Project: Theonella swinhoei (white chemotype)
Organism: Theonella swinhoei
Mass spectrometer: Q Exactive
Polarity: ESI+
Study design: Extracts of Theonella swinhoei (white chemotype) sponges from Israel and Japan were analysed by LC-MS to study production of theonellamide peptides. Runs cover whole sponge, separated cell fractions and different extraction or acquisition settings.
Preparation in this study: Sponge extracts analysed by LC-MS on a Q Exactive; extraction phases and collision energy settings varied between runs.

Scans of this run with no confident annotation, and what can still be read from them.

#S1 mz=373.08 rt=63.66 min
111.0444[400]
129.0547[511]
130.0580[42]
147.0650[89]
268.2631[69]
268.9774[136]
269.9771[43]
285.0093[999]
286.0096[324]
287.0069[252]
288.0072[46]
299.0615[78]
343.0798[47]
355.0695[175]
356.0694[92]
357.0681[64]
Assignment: Reads as siloxane background ion.

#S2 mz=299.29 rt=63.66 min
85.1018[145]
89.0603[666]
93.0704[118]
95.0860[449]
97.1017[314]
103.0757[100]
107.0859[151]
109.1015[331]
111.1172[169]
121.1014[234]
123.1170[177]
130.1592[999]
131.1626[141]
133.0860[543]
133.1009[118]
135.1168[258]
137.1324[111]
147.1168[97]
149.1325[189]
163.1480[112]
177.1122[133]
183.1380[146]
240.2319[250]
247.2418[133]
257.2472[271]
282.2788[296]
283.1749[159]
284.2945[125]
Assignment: Small ions: 97.1017 C7H13+, 95.0860 C7H11+, 93.0704 C7H9+, 89.0603 C4H9O2+, 85.1018 C6H13+.

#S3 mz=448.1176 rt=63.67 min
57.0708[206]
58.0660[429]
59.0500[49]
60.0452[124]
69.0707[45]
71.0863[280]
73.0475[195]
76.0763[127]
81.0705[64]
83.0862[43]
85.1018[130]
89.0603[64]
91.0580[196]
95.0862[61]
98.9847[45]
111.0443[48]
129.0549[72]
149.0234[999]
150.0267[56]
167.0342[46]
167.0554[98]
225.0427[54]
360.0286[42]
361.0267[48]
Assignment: Small ions: 129.0549 C6H9O3+, 95.0862 C7H11+, 89.0603 C4H9O2+, 85.1018 C6H13+, 81.0705 C6H9+, 76.0763 C3H10NO+, 71.0863 C5H11+, 60.0452 C2H6NO+, 58.0660 C3H8N+.

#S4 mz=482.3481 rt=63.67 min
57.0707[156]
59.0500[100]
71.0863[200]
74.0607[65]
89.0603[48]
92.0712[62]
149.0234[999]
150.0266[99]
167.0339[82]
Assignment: Small ions: 92.0712 C3H10NO2+, 74.0607 C3H8NO+, 71.0863 C5H11+, 59.0500 C3H7O+.

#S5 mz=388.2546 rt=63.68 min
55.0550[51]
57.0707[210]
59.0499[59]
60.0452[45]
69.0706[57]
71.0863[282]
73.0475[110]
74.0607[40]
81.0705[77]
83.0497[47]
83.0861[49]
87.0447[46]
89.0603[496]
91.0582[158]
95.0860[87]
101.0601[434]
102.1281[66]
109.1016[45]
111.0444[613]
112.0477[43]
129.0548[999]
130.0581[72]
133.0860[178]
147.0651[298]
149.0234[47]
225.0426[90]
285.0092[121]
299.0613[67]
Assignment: Small ions: 129.0548 C6H9O3+, 111.0444 C6H7O2+, 102.1281 C6H16N+, 101.0601 C5H9O2+, 95.0860 C7H11+, 89.0603 C4H9O2+, 81.0705 C6H9+, 71.0863 C5H11+, 69.0706 C5H9+, 59.0499 C3H7O+, 57.0707 C4H9+, 55.0550 C4H7+.

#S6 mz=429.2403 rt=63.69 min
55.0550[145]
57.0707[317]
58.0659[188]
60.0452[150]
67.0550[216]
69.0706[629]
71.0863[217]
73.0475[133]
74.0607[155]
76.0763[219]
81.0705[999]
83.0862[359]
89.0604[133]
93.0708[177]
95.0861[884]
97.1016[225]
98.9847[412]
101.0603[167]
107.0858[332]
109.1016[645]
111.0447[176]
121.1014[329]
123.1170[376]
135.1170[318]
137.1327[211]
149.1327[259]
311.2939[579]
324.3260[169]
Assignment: Small ions: 149.1327 C11H17+, 137.1327 C10H17+, 135.1170 C10H15+, 123.1170 C9H15+, 121.1014 C9H13+, 111.0447 C6H7O2+, 109.1016 C8H13+, 107.0858 C8H11+, 101.0603 C5H9O2+, 97.1016 C7H13+, 95.0861 C7H11+, 93.0708 C7H9+, 89.0604 C4H9O2+, 83.0862 C6H11+, 81.0705 C6H9+, 76.0763 C3H10NO+, 74.0607 C3H8NO+, 71.0863 C5H11+, 69.0706 C5H9+, 67.0550 C5H7+, 60.0452 C2H6NO+, 58.0659 C3H8N+, 57.0707 C4H9+, 55.0550 C4H7+.

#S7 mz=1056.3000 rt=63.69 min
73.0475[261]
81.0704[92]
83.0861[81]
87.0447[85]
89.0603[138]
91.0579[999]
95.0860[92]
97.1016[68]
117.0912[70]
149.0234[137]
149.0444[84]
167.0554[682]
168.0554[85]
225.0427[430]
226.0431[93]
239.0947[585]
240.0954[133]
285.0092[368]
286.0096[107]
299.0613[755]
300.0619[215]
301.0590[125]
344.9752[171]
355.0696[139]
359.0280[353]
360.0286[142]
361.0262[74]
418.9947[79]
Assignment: Reads as siloxane background ion.

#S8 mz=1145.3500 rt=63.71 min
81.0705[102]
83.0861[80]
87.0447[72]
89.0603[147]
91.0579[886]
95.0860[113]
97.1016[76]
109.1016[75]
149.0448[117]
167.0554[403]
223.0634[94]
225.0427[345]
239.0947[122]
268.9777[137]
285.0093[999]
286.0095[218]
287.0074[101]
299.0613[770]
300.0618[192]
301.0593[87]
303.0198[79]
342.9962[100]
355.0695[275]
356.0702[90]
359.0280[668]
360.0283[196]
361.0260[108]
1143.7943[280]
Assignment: Reads as siloxane background ion.

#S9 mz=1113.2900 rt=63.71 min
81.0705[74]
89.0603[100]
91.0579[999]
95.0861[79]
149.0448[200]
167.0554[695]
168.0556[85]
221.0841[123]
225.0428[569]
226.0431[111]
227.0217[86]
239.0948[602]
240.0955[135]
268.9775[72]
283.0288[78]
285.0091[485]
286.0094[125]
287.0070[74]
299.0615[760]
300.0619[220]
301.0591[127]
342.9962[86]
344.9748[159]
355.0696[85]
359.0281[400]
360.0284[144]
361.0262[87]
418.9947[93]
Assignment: Reads as siloxane background ion.

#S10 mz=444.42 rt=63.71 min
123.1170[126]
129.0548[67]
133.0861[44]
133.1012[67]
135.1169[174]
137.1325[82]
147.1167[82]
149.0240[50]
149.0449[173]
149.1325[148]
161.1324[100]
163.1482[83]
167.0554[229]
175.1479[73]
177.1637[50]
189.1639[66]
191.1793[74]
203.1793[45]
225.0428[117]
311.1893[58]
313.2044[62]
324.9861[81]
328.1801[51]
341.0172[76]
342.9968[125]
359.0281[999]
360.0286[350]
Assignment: Small ions: 163.1482 C12H19+, 149.1325 C11H17+, 137.1325 C10H17+, 135.1169 C10H15+, 133.1012 C10H13+, 129.0548 C6H9O3+, 123.1170 C9H15+.

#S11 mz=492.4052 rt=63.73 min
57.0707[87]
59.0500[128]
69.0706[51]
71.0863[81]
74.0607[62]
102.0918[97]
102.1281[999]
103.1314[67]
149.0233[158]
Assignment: Small ions: 102.1281 C6H16N+, 102.0918 C5H12NO+, 74.0607 C3H8NO+, 71.0863 C5H11+, 69.0706 C5H9+, 59.0500 C3H7O+, 57.0707 C4H9+.

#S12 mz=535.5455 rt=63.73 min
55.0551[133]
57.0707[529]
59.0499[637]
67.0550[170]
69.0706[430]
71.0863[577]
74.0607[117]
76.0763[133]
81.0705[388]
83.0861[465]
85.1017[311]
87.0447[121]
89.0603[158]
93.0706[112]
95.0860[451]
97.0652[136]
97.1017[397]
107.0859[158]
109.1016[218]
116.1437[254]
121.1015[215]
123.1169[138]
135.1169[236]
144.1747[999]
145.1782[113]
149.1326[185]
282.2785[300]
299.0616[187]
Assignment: Small ions: 149.1326 C11H17+, 144.1747 C9H22N+, 135.1169 C10H15+, 123.1169 C9H15+, 121.1015 C9H13+, 116.1437 C7H18N+, 109.1016 C8H13+, 107.0859 C8H11+, 97.1017 C7H13+, 97.0652 C6H9O+, 95.0860 C7H11+, 93.0706 C7H9+, 89.0603 C4H9O2+, 87.0447 C4H7O2+, 85.1017 C6H13+, 83.0861 C6H11+, 81.0705 C6H9+, 76.0763 C3H10NO+, 74.0607 C3H8NO+, 71.0863 C5H11+, 69.0706 C5H9+, 67.0550 C5H7+, 59.0499 C3H7O+, 57.0707 C4H9+.

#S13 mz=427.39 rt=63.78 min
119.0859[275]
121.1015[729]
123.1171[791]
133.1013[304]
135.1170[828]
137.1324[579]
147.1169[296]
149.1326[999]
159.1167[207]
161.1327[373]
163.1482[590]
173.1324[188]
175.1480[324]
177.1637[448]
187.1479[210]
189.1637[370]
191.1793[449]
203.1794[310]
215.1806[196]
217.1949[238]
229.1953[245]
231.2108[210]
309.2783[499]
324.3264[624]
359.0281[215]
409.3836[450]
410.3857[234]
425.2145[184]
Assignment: Small ions: 163.1482 C12H19+, 161.1327 C12H17+, 149.1326 C11H17+, 147.1169 C11H15+, 137.1324 C10H17+, 135.1170 C10H15+, 133.1013 C10H13+, 123.1171 C9H15+, 121.1015 C9H13+, 119.0859 C9H11+.

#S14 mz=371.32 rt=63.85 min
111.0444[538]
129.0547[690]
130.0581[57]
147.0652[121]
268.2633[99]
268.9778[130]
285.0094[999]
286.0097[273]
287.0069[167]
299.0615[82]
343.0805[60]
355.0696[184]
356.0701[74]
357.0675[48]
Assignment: Reads as siloxane background ion. A better scan would help confirm this.

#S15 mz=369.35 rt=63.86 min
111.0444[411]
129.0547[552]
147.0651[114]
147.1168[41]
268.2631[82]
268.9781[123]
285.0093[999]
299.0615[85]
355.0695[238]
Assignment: Reads as siloxane background ion.

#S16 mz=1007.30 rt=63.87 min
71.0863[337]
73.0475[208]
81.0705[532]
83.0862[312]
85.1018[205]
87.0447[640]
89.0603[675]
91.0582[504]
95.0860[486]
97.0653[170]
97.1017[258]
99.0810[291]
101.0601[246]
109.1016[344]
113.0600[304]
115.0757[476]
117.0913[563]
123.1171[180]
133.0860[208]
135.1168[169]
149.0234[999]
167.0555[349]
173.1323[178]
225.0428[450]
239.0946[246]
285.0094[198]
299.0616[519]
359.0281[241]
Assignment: Small ions: 135.1168 C10H15+, 123.1171 C9H15+, 117.0913 C6H13O2+, 115.0757 C6H11O2+, 113.0600 C6H9O2+, 109.1016 C8H13+, 101.0601 C5H9O2+, 99.0810 C6H11O+, 97.1017 C7H13+, 97.0653 C6H9O+, 95.0860 C7H11+, 89.0603 C4H9O2+, 87.0447 C4H7O2+, 85.1018 C6H13+, 83.0862 C6H11+, 81.0705 C6H9+, 71.0863 C5H11+.

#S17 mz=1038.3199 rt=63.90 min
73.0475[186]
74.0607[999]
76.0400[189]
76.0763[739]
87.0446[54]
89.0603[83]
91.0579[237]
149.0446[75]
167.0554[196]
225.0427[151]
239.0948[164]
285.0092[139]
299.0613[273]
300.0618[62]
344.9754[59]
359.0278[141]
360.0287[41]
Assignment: Small ions: 89.0603 C4H9O2+, 87.0446 C4H7O2+, 76.0763 C3H10NO+, 76.0400 C2H6NO2+, 74.0607 C3H8NO+.

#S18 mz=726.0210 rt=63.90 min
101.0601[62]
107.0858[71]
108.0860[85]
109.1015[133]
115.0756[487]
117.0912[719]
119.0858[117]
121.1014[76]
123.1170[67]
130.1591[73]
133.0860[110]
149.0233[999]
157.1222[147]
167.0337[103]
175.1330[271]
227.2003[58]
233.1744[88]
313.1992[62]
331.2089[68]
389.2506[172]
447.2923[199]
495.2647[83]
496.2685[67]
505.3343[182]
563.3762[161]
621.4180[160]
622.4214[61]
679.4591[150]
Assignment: Small ions: 130.1591 C8H20N+, 123.1170 C9H15+, 121.1014 C9H13+, 119.0858 C9H11+, 117.0912 C6H13O2+, 115.0756 C6H11O2+, 109.1015 C8H13+, 107.0858 C8H11+, 101.0601 C5H9O2+.

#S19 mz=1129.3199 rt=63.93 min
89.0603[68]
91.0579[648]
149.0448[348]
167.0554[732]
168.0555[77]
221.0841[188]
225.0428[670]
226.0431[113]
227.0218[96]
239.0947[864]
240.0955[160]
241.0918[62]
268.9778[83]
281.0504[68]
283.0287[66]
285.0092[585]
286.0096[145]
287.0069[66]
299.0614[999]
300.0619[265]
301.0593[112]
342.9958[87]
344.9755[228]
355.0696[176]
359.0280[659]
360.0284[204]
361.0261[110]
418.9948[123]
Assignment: Reads as siloxane background ion.
